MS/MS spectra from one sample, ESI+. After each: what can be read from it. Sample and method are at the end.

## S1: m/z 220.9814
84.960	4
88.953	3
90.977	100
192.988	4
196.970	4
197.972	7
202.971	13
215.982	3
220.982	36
Likely inorganic or metal-containing ion. Confidence 0.80. It comes off at 35 s.

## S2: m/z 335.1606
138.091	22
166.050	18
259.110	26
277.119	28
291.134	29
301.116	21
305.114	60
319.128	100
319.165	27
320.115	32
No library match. No formula scored well. Small ions: 138.091 C8H12NO+. It comes off at 183 s.

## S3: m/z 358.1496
179.070	36	C10H11O3+
231.102	26	C14H15O3+
277.107	47	C15H17O5+ loss of CH7NO3
277.143	35
295.118	46	C15H19O6+ loss of CH5NO2
305.102	37	C16H17O6+ loss of 2 H2O + NH3
305.139	100
323.112	80	C16H19O7+ loss of H2O + NH3
323.149	57
341.123	45	C16H21O8+ loss of NH3
Ion C16H24NO8+, likely [M+NH4]+ of C16H20O8; structure open. Confidence 0.99. It comes off at 272 s.

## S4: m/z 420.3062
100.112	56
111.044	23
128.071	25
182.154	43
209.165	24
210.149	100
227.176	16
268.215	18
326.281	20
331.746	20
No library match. No formula scored well. Small ions: 128.071 C6H10NO2+, 111.044 C6H7O2+, 100.112 C6H14N+. It comes off at 347 s.

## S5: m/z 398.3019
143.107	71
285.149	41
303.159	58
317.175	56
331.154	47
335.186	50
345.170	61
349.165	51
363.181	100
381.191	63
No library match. No formula scored well. Small ions: 143.107 C8H15O2+. It comes off at 438 s.

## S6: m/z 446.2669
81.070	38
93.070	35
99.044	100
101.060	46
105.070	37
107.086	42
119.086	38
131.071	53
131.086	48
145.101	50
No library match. Tentative formulas, best first: C22H41NO6P+ (100% of fragment height). Small ions: 145.101 C11H13+, 131.086 C10H11+, 131.071 C6H11O3+, 119.086 C9H11+, 107.086 C8H11+, 105.070 C8H9+, 101.060 C5H9O2+, 99.044 C5H7O2+, 93.070 C7H9+, 81.070 C6H9+. It comes off at 625 s.

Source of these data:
Source given for the study: Ocean Environmental Samples
MS platform: Q Exactive
Run details: method: Q Exactive
Title: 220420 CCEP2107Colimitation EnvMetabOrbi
Tags: Ocean
